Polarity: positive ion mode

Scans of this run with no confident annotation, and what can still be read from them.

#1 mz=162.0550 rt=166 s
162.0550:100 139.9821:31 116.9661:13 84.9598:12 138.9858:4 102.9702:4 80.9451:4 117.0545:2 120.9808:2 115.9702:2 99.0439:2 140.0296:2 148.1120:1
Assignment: Reads as magnesium adduct ion (MgC3H12N3OS+). (p = 0.56)

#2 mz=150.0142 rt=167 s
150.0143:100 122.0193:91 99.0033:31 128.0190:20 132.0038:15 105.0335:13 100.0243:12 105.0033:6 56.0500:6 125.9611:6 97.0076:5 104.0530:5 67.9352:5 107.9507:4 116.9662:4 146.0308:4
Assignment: Losses from the precursor: H2O to 132.0038, CO to 122.0193.

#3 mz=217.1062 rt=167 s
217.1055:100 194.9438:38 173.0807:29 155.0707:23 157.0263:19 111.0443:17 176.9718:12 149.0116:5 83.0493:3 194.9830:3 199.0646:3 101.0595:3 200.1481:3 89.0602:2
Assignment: Small ions: 155.0707 C8H11O3+, 111.0443 C6H7O2+, 101.0595 C5H9O2+, 89.0602 C4H9O2+, 83.0493 C5H7O+.

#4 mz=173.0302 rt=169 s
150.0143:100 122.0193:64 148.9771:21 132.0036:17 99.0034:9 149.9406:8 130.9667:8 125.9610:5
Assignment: Likely inorganic or metal-containing ion. A better scan would help confirm this. (p = 0.78)

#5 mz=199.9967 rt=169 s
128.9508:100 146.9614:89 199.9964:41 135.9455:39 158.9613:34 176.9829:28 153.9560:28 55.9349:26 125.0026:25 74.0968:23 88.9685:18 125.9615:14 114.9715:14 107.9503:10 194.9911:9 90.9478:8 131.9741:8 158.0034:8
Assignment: Likely inorganic or metal-containing ion. (p = 0.80)

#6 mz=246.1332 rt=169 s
130.0499:100[C5H8NO3+] 148.0604:83[C5H10NO4+ loss of C6H10O] 84.0446:42[C4H6NO+] 102.0550:26[C4H8NO2+] 99.0804:23[C6H11O+] 71.0858:20[C5H11+] 188.0698:8 177.0072:7 84.9597:6 228.1218:5 109.0651:5[C7H9O+] 124.0866:5 147.1166:5 206.0819:5 246.1336:4[precursor]
Assignment: [M+H]+ of C11H19NO5; best candidate, uncertain: Glu-C6:0, CCCCCC(=O)NC(CCC(=O)O)C(=O)O. (p = 0.51).
Structure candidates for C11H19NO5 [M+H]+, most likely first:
  51% Glu-C6:0, CCCCCC(=O)NC(CCC(=O)O)C(=O)O
  4% 2-(3-methylpentanoylamino)pentanedioic acid, CCC(C)CC(=O)NC(CCC(=O)O)C(=O)O
  45% none of these

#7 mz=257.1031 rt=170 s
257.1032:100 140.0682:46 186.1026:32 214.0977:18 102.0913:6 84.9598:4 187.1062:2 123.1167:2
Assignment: Composition C13H13N4O2+; not identified further.

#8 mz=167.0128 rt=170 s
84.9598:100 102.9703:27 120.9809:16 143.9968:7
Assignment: Likely inorganic or metal-containing ion. (p = 0.80)

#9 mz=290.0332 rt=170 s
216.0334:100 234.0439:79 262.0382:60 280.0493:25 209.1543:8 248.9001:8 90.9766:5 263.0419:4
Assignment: Reads as calcium adduct ion (CaC12H12NO5+). (p = 0.55)

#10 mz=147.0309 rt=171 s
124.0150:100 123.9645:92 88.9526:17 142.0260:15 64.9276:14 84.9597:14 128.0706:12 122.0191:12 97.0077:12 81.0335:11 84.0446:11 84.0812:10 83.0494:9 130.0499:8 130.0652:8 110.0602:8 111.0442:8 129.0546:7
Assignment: Small ions: 84.0446 C4H6NO+, 83.0494 C5H7O+, 81.0335 C5H5O+.

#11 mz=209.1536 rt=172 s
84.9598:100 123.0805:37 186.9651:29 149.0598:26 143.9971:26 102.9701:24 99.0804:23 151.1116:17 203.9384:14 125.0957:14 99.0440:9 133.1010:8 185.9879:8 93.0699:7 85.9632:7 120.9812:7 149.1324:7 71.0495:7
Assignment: Ion C13H21O2+, likely [M+H]+ of C13H20O2; structure open. Some main peaks are unassigned, so the spectrum may be mixed.

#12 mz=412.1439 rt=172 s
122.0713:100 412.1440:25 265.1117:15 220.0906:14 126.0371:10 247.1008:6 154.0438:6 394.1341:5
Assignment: Small ions: 122.0713 C6H8N3+. Tentative formulas, best first: C20H22N5O3S+ (97% of fragment height).

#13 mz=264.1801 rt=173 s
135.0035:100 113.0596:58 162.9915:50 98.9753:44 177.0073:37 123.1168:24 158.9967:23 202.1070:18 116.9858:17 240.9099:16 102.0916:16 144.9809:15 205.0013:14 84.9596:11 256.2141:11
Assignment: Tentative composition C12H26NO5+. A better scan would help confirm this. Some main peaks are unassigned, so the spectrum may be mixed.

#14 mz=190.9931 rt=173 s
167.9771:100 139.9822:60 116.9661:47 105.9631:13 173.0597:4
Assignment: Likely inorganic or metal-containing ion. (p = 0.80)

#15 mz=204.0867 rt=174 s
60.0448:100[C2H6NO+] 139.9821:23 204.0876:15[precursor] 85.0286:10[C4H5O2+] 84.9600:9 148.0759:8 163.0022:7 146.0596:7
Assignment: Tentative composition C8H14NO5+. This spectrum alone may not be enough to confirm it. (p = 0.84)

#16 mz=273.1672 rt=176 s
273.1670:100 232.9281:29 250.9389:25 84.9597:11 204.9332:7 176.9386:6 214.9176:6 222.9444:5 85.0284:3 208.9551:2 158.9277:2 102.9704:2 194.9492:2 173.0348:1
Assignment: Composition C12H26NaO5+; not identified further. This ion alone may not settle the call.

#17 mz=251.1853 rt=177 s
59.0496:100[C3H7O+] 117.0909:14[C6H13O2+] 57.0340:9[C3H5O+] 191.0705:6 193.0858:6 191.1072:6
Assignment: Tentatively Tetrapropylene glycol, CC(O)COC(C)COC(C)COC(C)CO or a related isomer (C12H26O5, [M+H]+). Class: Organooxygen compounds. (p = 0.51).
Structure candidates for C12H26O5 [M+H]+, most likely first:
  32% Tetrapropylene glycol, CC(O)COC(C)COC(C)COC(C)CO
  7% CC(O)COCC(C)OC(C)COCC(C)O
  6% 1-[2-[2-(2-hydroxypropoxy)propoxy]propoxy]propan-2-ol, CC(O)COCC(C)OCC(C)OCC(C)O
  4% 3-[3-[3-(3-hydroxypropoxy)propoxy]propoxy]propan-1-ol, OCCCOCCCOCCCOCCCO
  51% none of these

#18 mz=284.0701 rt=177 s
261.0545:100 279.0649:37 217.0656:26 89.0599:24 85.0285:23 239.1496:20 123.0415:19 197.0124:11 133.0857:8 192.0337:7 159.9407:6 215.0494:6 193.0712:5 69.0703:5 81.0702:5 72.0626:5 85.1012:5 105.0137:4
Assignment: Tentative composition C11H14N3O4S+. This spectrum alone may not be enough to confirm it. Some main peaks are unassigned, so the spectrum may be mixed.

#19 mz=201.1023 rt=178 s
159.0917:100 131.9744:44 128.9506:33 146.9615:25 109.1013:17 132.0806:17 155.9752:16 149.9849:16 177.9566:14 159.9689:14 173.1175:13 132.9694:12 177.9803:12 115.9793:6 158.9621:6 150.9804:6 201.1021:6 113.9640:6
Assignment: Tentative composition C12H13N2O+. Some main peaks are unassigned, so the spectrum may be mixed.

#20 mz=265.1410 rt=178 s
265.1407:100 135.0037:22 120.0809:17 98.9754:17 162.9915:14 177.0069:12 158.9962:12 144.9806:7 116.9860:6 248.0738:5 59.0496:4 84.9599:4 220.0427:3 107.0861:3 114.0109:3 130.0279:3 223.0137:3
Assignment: Small ions: 120.0809 C8H10N+, 107.0861 C8H11+, 59.0496 C3H7O+. Commonly read as 120.0809 (phenylalanine immonium), though other structures fit.

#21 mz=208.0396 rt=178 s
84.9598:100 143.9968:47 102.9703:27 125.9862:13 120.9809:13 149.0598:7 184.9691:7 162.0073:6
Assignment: Reads as calcium adduct ion (CaC7H10N3O2+). (p = 0.80)

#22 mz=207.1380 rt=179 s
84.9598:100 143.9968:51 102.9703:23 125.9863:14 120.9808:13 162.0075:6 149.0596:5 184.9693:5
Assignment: Tentative composition C13H19O2+. This ion alone may not settle the call. Some main peaks are unassigned, so the spectrum may be mixed.

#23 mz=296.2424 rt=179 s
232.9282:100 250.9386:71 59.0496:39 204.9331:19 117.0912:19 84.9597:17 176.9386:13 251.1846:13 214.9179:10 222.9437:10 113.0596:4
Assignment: Ion C14H34NO5+, likely [M+NH4]+ of C14H30O5; structure open. Some main peaks are unassigned, so the spectrum may be mixed.

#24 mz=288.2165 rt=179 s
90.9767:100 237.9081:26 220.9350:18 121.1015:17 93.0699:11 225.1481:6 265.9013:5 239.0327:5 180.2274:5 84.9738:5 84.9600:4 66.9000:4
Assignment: Likely inorganic or metal-containing ion. (p = 0.80)

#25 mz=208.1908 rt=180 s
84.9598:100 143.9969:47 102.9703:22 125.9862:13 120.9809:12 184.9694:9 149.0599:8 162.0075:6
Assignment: Tentative composition C10H26NO3+. This spectrum alone may not be enough to confirm it. Some main peaks are unassigned, so the spectrum may be mixed.
